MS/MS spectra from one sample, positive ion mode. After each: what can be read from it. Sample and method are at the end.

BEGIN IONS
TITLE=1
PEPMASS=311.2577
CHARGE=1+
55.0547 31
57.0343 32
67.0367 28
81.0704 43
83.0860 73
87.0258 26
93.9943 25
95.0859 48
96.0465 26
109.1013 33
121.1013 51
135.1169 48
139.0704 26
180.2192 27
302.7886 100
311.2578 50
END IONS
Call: The ion is C19H35O3+. Possibly formed in the source. Retention 9.2 min. Collision energy 30.
Assigned peaks: 55.0547 = C4H7+; 57.0343 = C3H5O+; 81.0704 = C6H9+; 83.0860 = C6H11+; 95.0859 = C7H11+; 109.1013 = C8H13+; 121.1013 = C9H13+; 135.1169 = C10H15+; 311.2578 = precursor

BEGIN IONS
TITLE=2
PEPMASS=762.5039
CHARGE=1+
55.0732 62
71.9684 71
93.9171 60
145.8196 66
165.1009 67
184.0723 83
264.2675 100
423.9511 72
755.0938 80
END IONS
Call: The ion is C43H73NO8P+. This scan alone may not settle the call. Some main peaks are unassigned, so the spectrum may be mixed. Retention 9.3 min. Collision energy 30.

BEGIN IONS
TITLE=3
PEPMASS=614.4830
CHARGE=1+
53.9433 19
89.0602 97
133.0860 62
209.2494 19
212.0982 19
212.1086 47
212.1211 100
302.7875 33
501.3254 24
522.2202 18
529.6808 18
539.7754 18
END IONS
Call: Ion formula probably C31H68NO10+. Retention 9.3 min. Collision energy 30.

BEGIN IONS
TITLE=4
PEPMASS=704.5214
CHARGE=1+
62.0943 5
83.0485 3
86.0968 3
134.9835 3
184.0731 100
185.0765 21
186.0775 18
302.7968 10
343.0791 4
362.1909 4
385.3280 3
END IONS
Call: Lipid PC 30:1 (C38H74NO8P, [M+H]+); chains and positions are not fixed. This scan alone may not settle the call. The spectrum may be mixed. Retention 9.2 min. Collision energy 30.
Assigned peaks: 184.0731 = C5H15NO4P+

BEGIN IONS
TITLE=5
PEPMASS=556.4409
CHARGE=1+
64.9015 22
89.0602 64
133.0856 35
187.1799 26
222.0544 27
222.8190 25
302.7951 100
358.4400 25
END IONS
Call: C28H62NO9+; most likely C28H58O9 as [M+NH4]+. No structure assigned. Some main peaks are unassigned, so the spectrum may be mixed. Retention 9.2 min. Collision energy 30.

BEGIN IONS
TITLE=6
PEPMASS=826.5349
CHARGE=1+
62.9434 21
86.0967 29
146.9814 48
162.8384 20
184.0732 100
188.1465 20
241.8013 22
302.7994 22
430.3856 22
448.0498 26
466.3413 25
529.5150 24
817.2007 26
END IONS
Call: The ion is C46H78NNaO8P+. Another ion of the same compound would help confirm this. Retention 9.3 min. Collision energy 30.

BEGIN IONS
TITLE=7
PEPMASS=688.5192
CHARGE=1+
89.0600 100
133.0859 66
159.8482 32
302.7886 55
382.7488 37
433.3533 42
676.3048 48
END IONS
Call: Ion formula probably C34H74NO12+. Some main peaks are unassigned, so the spectrum may be mixed. Retention 9.3 min. Collision energy 30.

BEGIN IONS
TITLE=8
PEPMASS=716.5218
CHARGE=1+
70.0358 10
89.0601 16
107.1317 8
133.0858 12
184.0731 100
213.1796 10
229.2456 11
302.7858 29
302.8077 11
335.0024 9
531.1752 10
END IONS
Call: C39H75NO8P+; most likely C39H74NO8P as [M+H]+. No structure assigned. Likely class: Glycerophospholipids. The spectrum may be mixed. Retention 9.2 min. Collision energy 30.
Assigned peaks: 184.0731 = C5H15NO4P+

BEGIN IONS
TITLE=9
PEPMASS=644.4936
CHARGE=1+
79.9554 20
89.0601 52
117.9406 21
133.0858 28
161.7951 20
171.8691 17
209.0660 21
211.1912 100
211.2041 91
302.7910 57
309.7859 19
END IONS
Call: Ion formula probably C32H70NO11+. Retention 9.2 min. Collision energy 30.

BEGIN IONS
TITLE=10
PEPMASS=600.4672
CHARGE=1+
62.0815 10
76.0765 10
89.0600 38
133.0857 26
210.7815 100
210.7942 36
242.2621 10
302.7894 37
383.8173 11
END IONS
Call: Ion formula probably C30H66NO10+. Some main peaks are unassigned, so the spectrum may be mixed. Retention 9.2 min. Collision energy 30.

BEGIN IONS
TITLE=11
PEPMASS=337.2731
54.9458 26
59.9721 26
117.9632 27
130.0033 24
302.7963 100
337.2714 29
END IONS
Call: The ion is C21H37O3+. This scan alone may not settle the call. Some main peaks are unassigned, so the spectrum may be mixed. Retention 9.3 min. Collision energy 30.

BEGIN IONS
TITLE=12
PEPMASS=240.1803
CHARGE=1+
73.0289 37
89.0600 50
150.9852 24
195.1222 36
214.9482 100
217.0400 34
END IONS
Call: Precursor loses C2H7N to 195.1222. No formula scored well. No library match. Retention 9.3 min. Collision energy 30.

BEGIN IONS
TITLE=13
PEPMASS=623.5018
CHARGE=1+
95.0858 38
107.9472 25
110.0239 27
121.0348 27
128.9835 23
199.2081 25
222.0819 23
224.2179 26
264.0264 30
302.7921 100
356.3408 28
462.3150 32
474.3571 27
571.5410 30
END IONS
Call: No formula scored well. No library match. Retention 9.3 min. Collision energy 30.

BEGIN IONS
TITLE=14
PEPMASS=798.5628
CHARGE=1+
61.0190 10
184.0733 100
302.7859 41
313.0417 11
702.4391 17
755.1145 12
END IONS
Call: C44H81NO9P+; most likely C44H80NO9P as [M+H]+. No structure assigned. Retention 9.2 min. Collision energy 30.
Assigned peaks: 184.0733 = C5H15NO4P+

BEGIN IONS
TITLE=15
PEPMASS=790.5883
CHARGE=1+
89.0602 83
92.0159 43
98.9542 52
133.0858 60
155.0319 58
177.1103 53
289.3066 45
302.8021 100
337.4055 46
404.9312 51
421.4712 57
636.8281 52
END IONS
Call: Ion formula probably C39H84NO14+. The call may need more than this one scan. Some main peaks are unassigned, so the spectrum may be mixed. Retention 9.2 min. Collision energy 30.

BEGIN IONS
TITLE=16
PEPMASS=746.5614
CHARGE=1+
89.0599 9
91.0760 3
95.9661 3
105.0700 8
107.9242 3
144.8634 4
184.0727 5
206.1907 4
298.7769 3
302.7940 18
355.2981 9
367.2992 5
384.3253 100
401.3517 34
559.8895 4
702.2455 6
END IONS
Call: No formula scored well. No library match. The spectrum may be mixed. Retention 9.3 min. Collision energy 30.

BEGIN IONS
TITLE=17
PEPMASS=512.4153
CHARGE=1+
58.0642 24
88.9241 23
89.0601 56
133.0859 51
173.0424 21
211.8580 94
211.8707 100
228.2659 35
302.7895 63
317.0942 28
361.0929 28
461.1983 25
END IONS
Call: No formula scored well. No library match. Retention 9.3 min. Collision energy 30.

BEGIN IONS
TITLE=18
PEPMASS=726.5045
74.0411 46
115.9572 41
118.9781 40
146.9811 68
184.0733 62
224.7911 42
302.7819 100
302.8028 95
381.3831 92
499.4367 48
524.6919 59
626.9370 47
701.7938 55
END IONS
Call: Ion formula probably C38H74NNaO8P+. This scan alone may not settle the call. Some main peaks are unassigned, so the spectrum may be mixed. Retention 9.3 min. Collision energy 30.

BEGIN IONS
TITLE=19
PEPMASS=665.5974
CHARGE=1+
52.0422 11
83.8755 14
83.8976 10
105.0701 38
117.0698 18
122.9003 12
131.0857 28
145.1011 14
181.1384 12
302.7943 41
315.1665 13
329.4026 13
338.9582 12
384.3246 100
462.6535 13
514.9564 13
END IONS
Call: No formula scored well. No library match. Retention 9.2 min. Collision energy 30.

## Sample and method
Acquired on: Thermo Q Exactive HF-X Orbitrap
Study design: Hep3B liver cells expressing wild type or I148M mutant PNPLA3 were grown with or without oleic acid to study effects on the cellular lipidome. The design crosses genotype with oleic acid supplementation, with three biological replicates and technical injections each.
Method: data-dependent MS2, positive mode
Run type: pooled QC
Run details: material: Hep3B Cells; chromatography: Reversed phase; Thermo Accucore C30 (150 x 2.1mm,2.6um)
Dataset: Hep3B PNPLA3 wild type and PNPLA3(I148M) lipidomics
